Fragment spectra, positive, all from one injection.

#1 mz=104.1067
58.0658 999 C3H8N+ (loss of C2H6O)
60.0788 191
57.0480 142
88.9359 133
59.0717 92
56.0470 78
87.9265 74
74.9254 74
77.0394 42
Annotation: The ion is C5H14NO+. Class: Organonitrogen compounds. This scan alone may not settle the call. (p = 0.98). RT = 3.9 min

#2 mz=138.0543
78.0328 999 C5H4N+ (loss of C2H4O2)
79.0406 959
65.0390 872 C5H5+ (loss of C2H3NO2)
53.0403 493
66.0440 485
52.0289 459
67.0388 378
92.0485 342 C6H6N+ (loss of CH2O2)
94.0633 320
50.0141 290
80.0395 239
51.0239 185 C4H3+ (loss of C3H5NO2)
56.0472 182
93.0609 163
57.0689 154
77.0275 150
67.0541 118 C5H7+ (loss of C2HNO2)
95.0454 91
Annotation: Tentatively Trigonelline, C[n+]1cccc(C(=O)[O-])c1 or a related isomer (C7H8NO2, [M]+). Class: Pyridines and derivatives. This scan alone may not settle the call. (p = 0.62). RT = 3.9 min.
Structure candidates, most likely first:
  43% Trigonelline, C[n+]1cccc(C(=O)[O-])c1 as [M]+
  19% Homarine, C[n+]1ccccc1C(=O)[O-] as [M+H]+
  38% something else

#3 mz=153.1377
69.0687 999 C5H9+ (loss of C4H8N2)
111.0901 962 C6H11N2+ (loss of C3H6)
68.0500 663 C4H6N+ (loss of C5H11N)
56.0493 516 C3H6N+ (loss of C6H11N)
109.0718 480
95.0584 459
55.0412 446
55.0551 356 C4H7+ (loss of C5H10N2)
96.0807 301 C6H10N+ (loss of C3H7N)
57.0339 300
98.0795 281
84.0775 274
153.1358 203
122.0785 183
56.0582 173
71.0592 168 C3H7N2+ (loss of C6H10)
80.0450 146
82.0526 125
Annotation: The ion is C9H17N2+. Class: Azepanes. This scan alone may not settle the call. (p = 0.98). RT = 4.0 min

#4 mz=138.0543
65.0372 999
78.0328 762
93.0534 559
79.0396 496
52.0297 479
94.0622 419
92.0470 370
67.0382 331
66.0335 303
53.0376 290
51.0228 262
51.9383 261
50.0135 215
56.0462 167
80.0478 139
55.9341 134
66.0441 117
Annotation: The ion is C7H8NO2+. This scan alone may not settle the call. RT = 4.0 min

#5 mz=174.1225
58.0658 999 C3H8N+
134.0988 137
59.0662 129
71.0596 125 C3H7N2+
120.0820 105
61.0273 74 C2H5O2+
146.9741 66
56.0477 44
Annotation: Best ion formula, uncertain: C7H16N3O2+. This scan alone may not settle the call. (p = 0.78). RT = 4.0 min

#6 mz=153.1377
96.0833 999
97.0753 595 C5H9N2+ (loss of C4H8)
111.0929 500 C6H11N2+ (loss of C3H6)
69.0703 462 C5H9+ (loss of C4H8N2)
137.1108 435
56.0493 406 C3H6N+ (loss of C6H11N)
109.0757 379 C6H9N2+ (loss of C3H8)
98.0860 367
84.0799 355 C5H10N+ (loss of C4H7N)
55.0553 303 C4H7+ (loss of C5H10N2)
70.0732 293
68.0497 269 C4H6N+ (loss of C5H11N)
95.0602 222 C5H7N2+ (loss of C4H10)
153.1395 212 precursor
112.1050 156
83.0301 131
83.0612 109 C4H7N2+ (loss of C5H10)
96.0569 91
Annotation: The ion is C9H17N2+. Class: Azepanes. (p = 0.98). RT = 4.0 min

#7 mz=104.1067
58.0649 999 C3H8N+ (loss of C2H6O)
56.0486 453 C3H6N+ (loss of C2H8O)
74.9193 401
60.0786 197
59.0689 142
88.9351 115
78.0321 114
75.9294 89
91.9208 70
Annotation: The ion is C5H14NO+. Class: Organonitrogen compounds. This scan alone may not settle the call. (p = 0.98). RT = 4.0 min

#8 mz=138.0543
92.0474 999
65.0380 716 C5H5+ (loss of C2H3NO2)
78.0329 595 C5H4N+ (loss of C2H4O2)
79.0421 383
93.0551 367
80.0512 359
51.0223 345 C4H3+ (loss of C3H5NO2)
66.0457 338
52.0294 304
94.0645 263 C6H8N+ (loss of CO2)
53.0383 232 C4H5+ (loss of C3H3NO2)
138.0546 186 precursor
67.0415 183
105.0195 139
67.0537 103 C5H7+ (loss of C2HNO2)
55.0543 101 C4H7+ (loss of C3HNO2)
82.0624 94
96.0842 54
Annotation: The ion is C7H8NO2+. Class: Pyridines and derivatives. (p = 1.00). RT = 4.0 min

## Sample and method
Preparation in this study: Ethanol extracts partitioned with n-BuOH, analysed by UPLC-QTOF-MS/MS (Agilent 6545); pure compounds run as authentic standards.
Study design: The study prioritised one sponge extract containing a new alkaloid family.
Run type: standard
Method: UPLC-QTOF MS/MS, Agilent 6545
Title: Marine Specimens Lab
MassIVE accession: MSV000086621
